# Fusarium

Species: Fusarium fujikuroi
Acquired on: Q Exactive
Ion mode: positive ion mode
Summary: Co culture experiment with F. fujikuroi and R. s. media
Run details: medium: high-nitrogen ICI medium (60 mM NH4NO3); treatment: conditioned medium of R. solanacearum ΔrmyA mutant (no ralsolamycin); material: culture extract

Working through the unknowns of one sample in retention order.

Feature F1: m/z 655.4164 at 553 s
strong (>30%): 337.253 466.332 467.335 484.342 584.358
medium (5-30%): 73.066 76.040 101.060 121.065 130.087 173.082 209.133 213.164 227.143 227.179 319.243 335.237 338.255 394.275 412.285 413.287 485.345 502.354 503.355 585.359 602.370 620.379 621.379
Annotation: Precursor loses H2O + NH3 to 620.379. Fragments with one fitting formula: 76.040 C2H6NO2+, 73.066 C4H9O+. No formula scored well. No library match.

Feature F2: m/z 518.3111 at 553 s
strong (>30%): 76.040 [C2H6NO2+] 115.076 [C6H11O2+] 209.133 [C16H17+] 227.143 [C16H19O+] 319.242 [C24H31+] 337.253 [C24H33O+] 412.285 [C26H38NO3+]
medium (5-30%): 73.066 [C4H9O+] 89.061 101.060 [C5H9O2+] 105.071 [C8H9+] 107.050 [C7H7O+] 143.070 157.102 [C12H13+] 158.081 [C7H12NO3+] 159.117 [C12H15+] 199.149 [C15H19+] 213.128 [C15H17O+] 213.164 [C16H21+] 227.179 239.108 [C16H15O2+] 320.246 325.098 335.236 338.256 355.263 [C24H35O2+] 364.154 [C19H24O7+•] 413.290
Annotation: Best ion formula, uncertain: C29H44NO7+.

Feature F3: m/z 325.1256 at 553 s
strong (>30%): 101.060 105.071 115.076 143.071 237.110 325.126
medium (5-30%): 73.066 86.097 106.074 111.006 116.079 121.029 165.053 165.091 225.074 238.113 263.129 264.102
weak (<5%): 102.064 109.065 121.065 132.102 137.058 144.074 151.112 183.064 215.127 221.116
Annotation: Fragments with one fitting formula: 105.071 C8H9+, 101.060 C5H9O2+, 86.097 C5H12N+, 73.066 C4H9O+. No formula scored well. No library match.

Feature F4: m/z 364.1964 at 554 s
strong (>30%): 143.071 165.091 [C10H13O2+]
medium (5-30%): 73.066 [C4H9O+] 101.060 [C5H9O2+] 115.076 [C6H11O2+] 139.076 [C8H11O2+] 144.074 166.095 181.086 [C10H13O3+] 187.097 [C9H15O4+]
weak (<5%): 69.071 103.040 [C4H7O3+] 105.070 185.117 229.107 [C11H17O5+]
Annotation: Ion C16H30NO8+, likely [M+NH4]+ of C16H26O8; structure open.

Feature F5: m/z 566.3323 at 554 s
strong (>30%): 339.268 [C24H35O+] 414.300 [C26H40NO3+] 415.304 505.224
medium (5-30%): 76.040 [C2H6NO2+] 135.117 [C10H15+] 147.117 [C11H15+] 149.133 [C11H17+] 158.081 [C7H12NO3+] 161.132 [C12H17+] 201.164 [C15H21+] 203.143 [C14H19O+] 211.149 [C16H19+] 215.180 [C16H23+] 229.159 [C16H21O+] 229.195 [C17H25+] 252.160 [C14H22NO3+] 304.191 [C18H26NO3+] 321.258 [C24H33+] 322.262 335.238 337.253 [C24H33O+] 340.271 353.247 [C24H33O2+] 487.214 504.210 506.225 515.301
Annotation: Ion C30H48NO9+, likely [M+H]+ of C30H47NO9; structure open.

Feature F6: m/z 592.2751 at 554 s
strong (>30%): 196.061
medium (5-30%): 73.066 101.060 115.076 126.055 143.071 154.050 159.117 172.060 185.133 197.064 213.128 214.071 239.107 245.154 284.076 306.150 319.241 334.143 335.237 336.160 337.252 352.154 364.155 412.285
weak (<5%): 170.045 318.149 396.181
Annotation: Fragments with one fitting formula: 159.117 C12H15+, 101.060 C5H9O2+, 73.066 C4H9O+. Ranked ion formulas (unconfirmed): C30H42NO11+ (score 0.27, explains 96%). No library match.

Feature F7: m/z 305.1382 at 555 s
strong (>30%): 105.071 [C8H9+]
medium (5-30%): 73.066 [C4H9O+] 101.060 [C5H9O2+] 106.074 143.071 221.026 239.036
weak (<5%): 71.087 [C5H11+] 115.076 271.154
Annotation: Ion C17H21O5+, likely [M+H]+ of C17H20O5; structure open.

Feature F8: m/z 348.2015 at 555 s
strong (>30%): 73.066 [C4H9O+] 85.066 [C5H9O+] 101.060 [C5H9O2+] 105.071 [C8H9+] 111.045 [C6H7O2+] 115.076 [C6H11O2+] 129.055 [C6H9O3+] 143.071 165.091 [C10H13O2+] 171.102 [C9H15O3+] 185.118 [C10H17O3+]
medium (5-30%): 57.071 [C4H9+] 69.071 [C5H9+] 71.050 [C4H7O+] 71.087 [C5H11+] 97.102 [C7H13+] 99.045 [C5H7O2+] 117.055 [C5H9O3+] 139.076 [C8H11O2+] 159.117 [C12H15+] 164.083 [C10H12O2+•] 166.094 187.112 [C13H15O+] 201.112 [C10H17O4+] 213.129 [C15H17O+] 235.042 239.107 313.164 [C16H25O6+ (loss of H2O + NH3)]
Annotation: Ion C16H30NO7+, likely [M+NH4]+ of C16H26O7; structure open.

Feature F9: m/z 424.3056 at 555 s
strong (>30%): 371.258 [C24H35O3+ (loss of 2 H2O + NH3)]
medium (5-30%): 335.237 [C24H31O+ (loss of H11NO4)] 353.248 [C24H33O2+ (loss of H9NO3)] 354.251 372.262
weak (<5%): 373.264
Annotation: Likely 3-Dehydrocholic acid, CC(CCC(=O)O)C1CCC2C3C(O)CC4CC(=O)CCC4(C)C3CC(O)C12C or a close isomer (C24H38O5, [M+NH4]+). Likely class: Steroids and steroid derivatives.
Ranked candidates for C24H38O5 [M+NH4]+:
3-Dehydrocholic acid, CC(CCC(=O)O)C1CCC2C3C(O)CC4CC(=O)CCC4(C)C3CC(O)C12C: 31%
other: 69%

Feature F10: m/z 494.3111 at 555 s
strong (>30%): 353.248 [C24H33O2+] 355.263 [C24H35O2+] 371.258 [C24H35O3+]
medium (5-30%): 73.066 [C4H9O+] 101.060 [C5H9O2+] 104.071 [C4H10NO2+] 105.070 [C8H9+] 115.076 [C6H11O2+] 143.071 245.155 [C16H21O2+] 317.227 [C24H29+] 319.243 [C24H31+] 335.237 [C24H31O+] 336.240 337.253 [C24H33O+] 354.251 372.261 373.269 443.318 461.326
weak (<5%): 90.092 159.117 209.133 211.148 227.144 253.158 271.169 278.064
Annotation: Best ion formula, uncertain: C27H44NO7+. A better scan would help confirm this.

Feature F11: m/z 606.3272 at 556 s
strong (>30%): 76.040 [C2H6NO2+] 209.132 [C16H17+] 227.143 [C16H19O+] 319.243 [C24H31+] 335.237 [C24H31O+] 337.253 [C24H33O+] 412.285 [C26H38NO3+]
medium (5-30%): 86.097 [C5H12N+] 101.061 [C5H9O2+] 115.076 [C6H11O2+] 143.071 158.081 [C7H12NO3+] 159.117 [C12H15+] 185.132 [C14H17+] 199.149 [C15H19+] 213.164 [C16H21+] 218.102 [C9H16NO5+] 227.178 253.159 [C18H21O+] 317.227 [C24H29+] 320.245 322.212 336.240 338.256 353.250 [C24H33O2+] 410.268 [C23H38O6+•] 413.289 428.279
Annotation: Best ion formula, uncertain: C32H48NO10+.

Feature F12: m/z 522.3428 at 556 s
strong (>30%): 115.076 [C6H11O2+] 337.253 355.263 [C24H35O2+] 412.285 [C26H38NO3+] 430.295 [C26H40NO4+ (loss of C3H8O3)]
medium (5-30%): 73.066 [C4H9O+] 76.040 [C2H6NO2+] 86.061 [C4H8NO+] 90.056 [C3H8NO2+] 90.092 [C4H12NO+] 101.060 [C5H9O2+] 105.071 [C8H9+] 107.050 [C7H7O+] 129.055 [C6H9O3+] 135.081 [C9H11O+] 143.071 158.081 [C7H12NO3+] 159.117 [C12H15+] 175.124 213.164 [C16H21+] 227.143 [C16H19O+] 241.195 [C18H25+] 306.060 319.242 338.256 356.267 413.289 431.299
Annotation: Ion C29H48NO7+, likely [M+H]+ of C29H47NO7; structure open. Likely class: Steroids and steroid derivatives.

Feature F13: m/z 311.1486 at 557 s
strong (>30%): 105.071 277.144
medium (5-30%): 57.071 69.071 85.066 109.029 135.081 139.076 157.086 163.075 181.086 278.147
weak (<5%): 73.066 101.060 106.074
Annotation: Ranked ion formulas (unconfirmed): C16H23O6+ (score 0.78, explains 88%). Top candidate: [M+H]+ of C16H22O6. Under C16H23O6+: fragments: 181.086 C10H13O3+, 163.075 C10H11O2+, 157.086 C8H13O3+, 139.076 C8H11O2+, 135.081 C9H11O+, 109.029 C6H5O2+, 105.071 C8H9+, 85.066 C5H9O+, 69.071 C5H9+, 57.071 C4H9+. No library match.

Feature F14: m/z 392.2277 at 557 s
strong (>30%): 149.023 [C8H5O3+]
medium (5-30%): 57.071 [C4H9+] 71.087 [C5H11+] 73.066 [C4H9O+] 101.060 [C5H9O2+] 105.070 [C8H9+] 115.076 [C6H11O2+] 143.071 143.107 [C8H15O2+] 150.027 167.034 [C8H7O4+] 376.259
weak (<5%): 71.050 90.092 165.091 303.077
Annotation: Best ion formula, uncertain: C18H34NO8+.

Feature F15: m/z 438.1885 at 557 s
strong (>30%): 438.189 [C23H29NNaO6+ (precursor)]
medium (5-30%): 73.066 [C4H9O+] 101.060 [C5H9O2+] 105.070 [C8H9+] 115.076 [C6H11O2+] 121.066 [C8H9O+] 125.060 [C7H9O2+] 143.071 153.055 [C8H9O3+] 154.062 [C9H9NNa+] 165.055 [C9H9O3+] 274.105 [C13H17NNaO4+] 421.056
weak (<5%): 69.071 [C5H9+] 81.071 [C6H9+] 135.081 [C9H11O+] 143.107 [C8H15O2+] 144.074 145.050 [C6H9O4+] 164.032 [C6H7NNaO3+] 185.118 [C10H17O3+] 259.154 269.151 [C16H22NaO2+] 275.109 284.090 [C14H15NNaO4+] 298.273 393.061 420.178 [C23H27NNaO5+ (loss of H2O)]
Annotation: Ion C23H29NNaO6+, likely [M+Na]+ of C23H29NO6; structure open.

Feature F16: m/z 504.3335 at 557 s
strong (>30%): 101.060 [C5H9O2+] 171.065 [C8H11O4+] 196.061 [C9H10NO4+] 198.077 [C9H12NO4+] 213.128 [C15H17O+] 241.122 [C16H17O2+] 319.243 337.253 [C24H33O+] 355.263 [C24H35O2+] 412.285 [C26H38NO3+ (loss of C3H8O3)] 430.296 [C26H40NO4+ (loss of C3H6O2)]
medium (5-30%): 73.066 [C4H9O+] 76.040 [C2H6NO2+] 90.092 [C4H12NO+] 100.113 [C6H14N+] 105.071 [C8H9+] 111.044 [C6H7O2+] 115.076 [C6H11O2+] 143.071 158.081 [C7H12NO3+] 159.117 [C12H15+] 185.133 [C14H17+] 271.116 336.160 [C18H24O6+•] 338.256 356.267 413.287 431.298
Annotation: Best ion formula, uncertain: C29H46NO6+. Another ion of the same compound would help confirm this.

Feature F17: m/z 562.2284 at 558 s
strong (>30%): 196.061 [C9H10NO4+] 214.071 [C9H12NO5+] 256.081 [C11H14NO6+] 502.224 [C27H34O9+•]
medium (5-30%): 101.060 [C5H9O2+] 115.076 [C6H11O2+] 117.055 [C5H9O3+] 136.040 [C7H6NO2+] 154.050 [C7H8NO3+] 159.117 [C12H15+] 179.034 [C9H7O4+] 185.133 [C14H17+] 197.064 211.112 [C15H15O+] 213.128 [C15H17O+] 238.071 [C11H12NO5+] 239.107 [C16H15O2+] 318.150 [C21H20NO2+] 335.237 [C24H31O+] 336.160 [C21H22NO3+] 337.253 [C24H33O+] 346.143 [C19H22O6+•] 364.155 [C22H22NO4+] 378.170 [C23H24NO4+] 412.283 466.204 484.213 [C27H32O8+•] 503.230 [C27H35O9+ (loss of CHNO2)]
Annotation: Best ion formula, uncertain: C28H36NO11+.

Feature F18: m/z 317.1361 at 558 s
strong (>30%): 317.136 [C16H22NaO5+ (precursor)]
medium (5-30%): 73.066 [C4H9O+] 85.029 [C4H5O2+] 101.060 [C5H9O2+] 105.071 [C8H9+] 171.102 [C9H15O3+] 185.081 [C9H13O4+] 195.011 245.079 [C12H14NaO4+ (loss of C4H8O)]
weak (<5%): 55.055 [C4H7+] 69.071 [C5H9+] 71.050 [C4H7O+] 71.087 [C5H11+] 87.045 [C4H7O2+] 95.086 [C7H11+] 97.102 [C7H13+] 111.045 [C6H7O2+] 113.060 [C6H9O2+] 115.076 [C6H11O2+] 117.055 [C5H9O3+] 129.055 [C6H9O3+] 131.034 [C5H7O4+] 143.071 143.107 [C8H15O2+] 156.065 171.065 [C8H11O4+] 246.081 290.154
Annotation: Best ion formula, uncertain: C16H22NaO5+.

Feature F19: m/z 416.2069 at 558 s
strong (>30%): 101.060 [C5H9O2+] 105.070 [C8H9+] 115.076 [C6H11O2+] 143.071 157.101 [C12H13+] 170.045 [C7H8NO4+] 185.097 [C13H13O+] 185.133 [C14H17+] 211.112 [C15H15O+] 213.128 [C15H17O+] 237.127 [C17H17O+] 239.107 [C16H15O2+] 241.122 [C16H17O2+] 265.122 [C18H17O2+] 273.149 [C17H21O3+] 277.159 [C20H21O+] 290.154 [C20H20NO+] 305.154 [C21H21O2+] 318.149 [C21H20NO2+ (loss of C2H10O4)] 320.165 [C21H22NO2+ (loss of C2H8O4)] 336.160 [C21H22NO3+ (loss of C2H8O3)] 338.176 [C21H24NO3+ (loss of C2H6O3)] 348.160 [C22H22NO3+ (loss of CH8O3)] 366.170 [C22H24NO4+ (loss of CH6O2)] 398.196 [C23H28NO5+ (loss of H2O)]
medium (5-30%): 187.112 [C13H15O+] 293.153 [C20H21O2+] 308.164 [C20H22NO2+]
Annotation: [M+H]+ of C23H29NO6; a weak lead is CC=C(C=C(C)C=C(C)C=CC=C(C)C(=O)C1C(=O)NC2(O)CCOC12)C(=O)OC or something close to it.
Ranked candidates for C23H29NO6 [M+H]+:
CC=C(C=C(C)C=C(C)C=CC=C(C)C(=O)C1C(=O)NC2(O)CCOC12)C(=O)OC: 21%
other: 79%
